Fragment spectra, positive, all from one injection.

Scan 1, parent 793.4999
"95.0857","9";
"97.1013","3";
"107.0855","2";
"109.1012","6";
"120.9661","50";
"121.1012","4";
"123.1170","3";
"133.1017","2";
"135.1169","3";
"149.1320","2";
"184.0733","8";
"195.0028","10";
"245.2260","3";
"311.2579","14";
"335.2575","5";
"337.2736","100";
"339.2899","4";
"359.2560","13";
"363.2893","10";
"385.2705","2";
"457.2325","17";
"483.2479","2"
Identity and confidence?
Ion formula probably C42H75NaO10P+. Retention 2587 s.
Annotated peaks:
  95.0857 C7H11+
  109.1012 C8H13+
  121.1012 C9H13+
  195.0028 C3H9NaO6P+
  311.2579 C19H35O3+
  339.2899 C21H39O3+
  359.2560 C21H36NaO3+
  457.2325 C21H39NaO7P+

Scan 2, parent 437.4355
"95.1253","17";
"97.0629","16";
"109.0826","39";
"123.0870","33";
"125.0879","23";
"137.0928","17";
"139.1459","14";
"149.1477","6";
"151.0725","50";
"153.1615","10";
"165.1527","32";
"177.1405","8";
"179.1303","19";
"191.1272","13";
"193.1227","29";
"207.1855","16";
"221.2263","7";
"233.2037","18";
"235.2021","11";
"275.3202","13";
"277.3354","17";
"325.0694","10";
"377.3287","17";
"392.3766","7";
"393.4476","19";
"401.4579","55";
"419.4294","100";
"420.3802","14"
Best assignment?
Ion formula probably C29H57O2+. Much of the strong signal is not assigned to this ion. Retention 2516 s.

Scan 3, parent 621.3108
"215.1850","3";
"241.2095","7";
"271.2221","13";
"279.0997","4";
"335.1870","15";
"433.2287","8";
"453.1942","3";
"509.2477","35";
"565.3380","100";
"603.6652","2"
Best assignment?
The ion is C33H51O7P2+. This scan alone may not settle the call. Much of the strong signal is not assigned to this ion. Retention 2494 s.

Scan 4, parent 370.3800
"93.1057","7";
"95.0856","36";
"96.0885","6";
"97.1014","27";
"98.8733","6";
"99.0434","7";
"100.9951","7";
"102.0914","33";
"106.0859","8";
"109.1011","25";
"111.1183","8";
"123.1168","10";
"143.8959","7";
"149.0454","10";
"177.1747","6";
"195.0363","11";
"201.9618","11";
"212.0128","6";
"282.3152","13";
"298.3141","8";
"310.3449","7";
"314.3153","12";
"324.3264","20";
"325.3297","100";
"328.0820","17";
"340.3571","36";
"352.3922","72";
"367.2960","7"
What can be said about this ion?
Small ions: 123.1168 C9H15+, 109.1011 C8H13+, 106.0859 C4H12NO2+, 97.1014 C7H13+, 95.0856 C7H11+. Retention 2519 s.

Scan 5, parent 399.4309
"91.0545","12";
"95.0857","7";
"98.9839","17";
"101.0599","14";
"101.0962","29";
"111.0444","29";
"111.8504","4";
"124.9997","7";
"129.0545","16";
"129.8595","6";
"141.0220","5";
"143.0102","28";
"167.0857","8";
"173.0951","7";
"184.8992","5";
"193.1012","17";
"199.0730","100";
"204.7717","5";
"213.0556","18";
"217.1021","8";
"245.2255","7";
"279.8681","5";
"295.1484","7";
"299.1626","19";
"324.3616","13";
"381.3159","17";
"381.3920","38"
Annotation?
Small ions: 111.0444 C6H7O2+, 95.0857 C7H11+, 91.0545 C7H7+. Retention 2530 s.

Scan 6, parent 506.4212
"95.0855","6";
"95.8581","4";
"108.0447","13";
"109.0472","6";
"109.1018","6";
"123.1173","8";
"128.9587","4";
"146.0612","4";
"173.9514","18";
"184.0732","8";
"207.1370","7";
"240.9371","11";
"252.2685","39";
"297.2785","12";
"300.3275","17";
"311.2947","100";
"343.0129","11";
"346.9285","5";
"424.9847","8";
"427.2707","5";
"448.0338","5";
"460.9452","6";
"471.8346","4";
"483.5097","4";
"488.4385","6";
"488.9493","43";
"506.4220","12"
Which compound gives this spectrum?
Small ions: 123.1173 C9H15+, 109.1018 C8H13+, 108.0447 C6H6NO+, 95.0855 C7H11+. Retention 2506 s.

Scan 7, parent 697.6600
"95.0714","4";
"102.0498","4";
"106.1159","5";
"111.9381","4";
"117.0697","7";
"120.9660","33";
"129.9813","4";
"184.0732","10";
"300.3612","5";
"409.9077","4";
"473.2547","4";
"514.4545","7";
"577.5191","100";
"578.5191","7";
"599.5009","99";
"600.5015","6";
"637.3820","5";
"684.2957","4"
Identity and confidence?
Likely inorganic or metal-containing ion. (p = 0.80). Retention 2479 s.

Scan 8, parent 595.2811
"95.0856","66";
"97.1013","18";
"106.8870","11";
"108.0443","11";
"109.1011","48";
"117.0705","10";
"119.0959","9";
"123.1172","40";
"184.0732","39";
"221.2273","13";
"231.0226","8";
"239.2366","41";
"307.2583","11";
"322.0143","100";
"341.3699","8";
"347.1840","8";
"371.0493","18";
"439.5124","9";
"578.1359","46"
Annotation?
Small ions: 123.1172 C9H15+, 117.0705 C9H9+, 109.1011 C8H13+, 97.1013 C7H13+, 95.0856 C7H11+. Retention 2457 s.

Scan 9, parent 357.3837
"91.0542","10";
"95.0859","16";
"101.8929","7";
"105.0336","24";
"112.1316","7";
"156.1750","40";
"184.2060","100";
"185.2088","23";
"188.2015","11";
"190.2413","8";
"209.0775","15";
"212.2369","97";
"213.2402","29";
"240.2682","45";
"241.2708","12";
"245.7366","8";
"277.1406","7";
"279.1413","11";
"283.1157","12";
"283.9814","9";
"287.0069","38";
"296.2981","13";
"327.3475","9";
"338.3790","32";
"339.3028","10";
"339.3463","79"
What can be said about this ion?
Small ions: 156.1750 C10H22N+, 95.0859 C7H11+, 91.0542 C7H7+. Retention 2547 s.

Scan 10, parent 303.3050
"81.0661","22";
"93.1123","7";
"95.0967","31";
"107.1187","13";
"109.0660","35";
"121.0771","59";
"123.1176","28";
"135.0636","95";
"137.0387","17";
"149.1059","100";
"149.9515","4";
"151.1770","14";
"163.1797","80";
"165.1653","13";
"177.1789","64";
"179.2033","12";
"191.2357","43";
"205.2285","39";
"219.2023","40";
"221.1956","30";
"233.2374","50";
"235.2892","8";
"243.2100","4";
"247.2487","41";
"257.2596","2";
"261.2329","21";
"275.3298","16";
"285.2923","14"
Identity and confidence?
The ion is C22H39+. This scan alone may not settle the call. Much of the strong signal is not assigned to this ion. Retention 2474 s.

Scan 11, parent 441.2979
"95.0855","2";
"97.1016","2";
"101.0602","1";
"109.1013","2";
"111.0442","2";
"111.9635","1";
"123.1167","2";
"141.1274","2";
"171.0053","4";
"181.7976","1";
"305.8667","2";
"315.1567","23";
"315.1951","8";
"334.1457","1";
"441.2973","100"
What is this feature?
Likely formula C26H42O4 ([M+Na]+, ion C26H42NaO4+). Likely class: Benzene and substituted derivatives. (p = 0.76). Retention 2564 s.
Chance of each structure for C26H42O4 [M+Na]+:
  Diisononyl phthalate, CC(C)CCCCCCOC(=O)c1ccccc1C(=O)OCCCCCCC(C)C: 0.22
  Bis(3,5,5-trimethylhexyl) phthalate, CC(CCOC(=O)c1ccccc1C(=O)OCCC(C)CC(C)(C)C)CC(C)(C)C: 0.05
  bis(2-ethylheptyl) benzene-1,2-dicarboxylate, CCCCCC(CC)COC(=O)c1ccccc1C(=O)OCC(CC)CCCCC: 0.05
  something else: 0.68
Annotated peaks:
  95.0855 C7H11+
  97.1016 C7H13+
  101.0602 C5H9O2+
  109.1013 C8H13+
  111.0442 C6H7O2+
  123.1167 C9H15+
  141.1274 C9H17O+
  315.1567 C17H24NaO4+ (C9H18 lost)
  441.2973 C26H42NaO4+ (precursor)

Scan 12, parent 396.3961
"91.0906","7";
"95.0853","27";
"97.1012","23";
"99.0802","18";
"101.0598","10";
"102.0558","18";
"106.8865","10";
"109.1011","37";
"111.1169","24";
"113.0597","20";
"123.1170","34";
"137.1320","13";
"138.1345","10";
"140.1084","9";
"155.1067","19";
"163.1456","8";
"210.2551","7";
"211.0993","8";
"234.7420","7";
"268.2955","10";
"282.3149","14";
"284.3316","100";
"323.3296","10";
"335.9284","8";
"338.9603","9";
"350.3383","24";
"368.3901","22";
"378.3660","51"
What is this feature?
Small ions: 137.1320 C10H17+, 123.1170 C9H15+, 111.1169 C8H15+, 109.1011 C8H13+, 102.0558 C4H8NO2+, 97.1012 C7H13+, 95.0853 C7H11+. Retention 2453 s.

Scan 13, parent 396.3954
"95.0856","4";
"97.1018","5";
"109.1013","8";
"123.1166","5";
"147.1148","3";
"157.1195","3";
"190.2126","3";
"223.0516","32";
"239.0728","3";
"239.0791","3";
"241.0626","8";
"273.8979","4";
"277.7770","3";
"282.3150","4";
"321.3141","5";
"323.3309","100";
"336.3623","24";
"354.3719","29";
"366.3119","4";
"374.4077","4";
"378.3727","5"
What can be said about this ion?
Small ions: 123.1166 C9H15+, 109.1013 C8H13+. Retention 2510 s.

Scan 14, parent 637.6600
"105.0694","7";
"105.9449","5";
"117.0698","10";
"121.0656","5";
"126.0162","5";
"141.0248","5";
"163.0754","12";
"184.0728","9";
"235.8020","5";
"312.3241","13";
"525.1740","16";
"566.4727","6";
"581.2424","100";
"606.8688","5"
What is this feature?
Small ions: 117.0698 C9H9+, 105.0694 C8H9+. Retention 2543 s.

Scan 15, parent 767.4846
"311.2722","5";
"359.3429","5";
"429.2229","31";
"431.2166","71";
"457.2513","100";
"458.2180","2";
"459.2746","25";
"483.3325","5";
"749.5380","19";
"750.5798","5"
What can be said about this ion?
Ion formula probably C40H73NaO10P+. Likely class: Glycerophospholipids. This scan alone may not settle the call. (p = 0.82). Retention 2515 s.
Annotated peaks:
  431.2166 C19H37NaO7P+

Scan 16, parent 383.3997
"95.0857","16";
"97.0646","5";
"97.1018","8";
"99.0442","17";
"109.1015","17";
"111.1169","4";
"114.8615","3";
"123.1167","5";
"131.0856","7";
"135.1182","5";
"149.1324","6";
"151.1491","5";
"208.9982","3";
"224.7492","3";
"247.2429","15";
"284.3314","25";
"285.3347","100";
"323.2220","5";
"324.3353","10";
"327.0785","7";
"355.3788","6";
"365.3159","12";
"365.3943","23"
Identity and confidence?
Ion formula probably C24H51N2O+. Retention 2481 s.

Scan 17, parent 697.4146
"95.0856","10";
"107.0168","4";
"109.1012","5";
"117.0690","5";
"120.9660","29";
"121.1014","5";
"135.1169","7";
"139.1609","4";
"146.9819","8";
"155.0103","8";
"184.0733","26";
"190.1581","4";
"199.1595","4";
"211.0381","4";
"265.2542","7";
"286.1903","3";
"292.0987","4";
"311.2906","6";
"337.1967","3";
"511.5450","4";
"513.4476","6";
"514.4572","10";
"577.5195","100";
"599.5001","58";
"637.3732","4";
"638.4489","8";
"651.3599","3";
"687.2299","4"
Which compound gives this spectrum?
Small ions: 135.1169 C10H15+, 121.1014 C9H13+, 109.1012 C8H13+, 95.0856 C7H11+. Retention 2565 s.

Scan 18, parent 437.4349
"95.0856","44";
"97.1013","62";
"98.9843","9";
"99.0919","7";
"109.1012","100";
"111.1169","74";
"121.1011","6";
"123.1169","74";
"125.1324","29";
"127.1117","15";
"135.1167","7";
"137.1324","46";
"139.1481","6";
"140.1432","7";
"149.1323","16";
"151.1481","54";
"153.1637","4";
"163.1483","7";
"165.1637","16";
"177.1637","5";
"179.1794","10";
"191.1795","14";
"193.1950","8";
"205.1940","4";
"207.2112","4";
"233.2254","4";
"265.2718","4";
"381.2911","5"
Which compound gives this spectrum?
Likely formula C29H56O2 ([M+H]+, ion C29H57O2+). (p = 0.86). Retention 2588 s.
Annotated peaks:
  95.0856 C7H11+
  97.1013 C7H13+
  109.1012 C8H13+
  111.1169 C8H15+
  121.1011 C9H13+
  123.1169 C9H15+
  125.1324 C9H17+
  127.1117 C8H15O+
  135.1167 C10H15+
  137.1324 C10H17+
  139.1481 C10H19+
  149.1323 C11H17+
  151.1481 C11H19+
  163.1483 C12H19+
  165.1637 C12H21+
  177.1637 C13H21+
  179.1794 C13H23+
  191.1795 C14H23+
  193.1950 C14H25+

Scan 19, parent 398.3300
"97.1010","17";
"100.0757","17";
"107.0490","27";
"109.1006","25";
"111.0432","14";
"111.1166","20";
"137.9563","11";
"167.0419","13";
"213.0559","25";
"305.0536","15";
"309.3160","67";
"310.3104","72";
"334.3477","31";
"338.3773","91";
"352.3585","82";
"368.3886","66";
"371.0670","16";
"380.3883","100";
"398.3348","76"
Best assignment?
Small ions: 111.1166 C8H15+, 109.1006 C8H13+, 97.1010 C7H13+. Retention 2557 s.

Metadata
Species: Homo sapiens
Mass spectrometer: LTQ Orbitrap Velos
This injection: method: lipidomics, positive mode, LC-MS/MS, LTQ Orbitrap Velos; time: 36 h; material: primary human airway epithelial cells; treatment: icMERS-CoV infection; extract: MPLEx chloroform/methanol, lipid phase
Project: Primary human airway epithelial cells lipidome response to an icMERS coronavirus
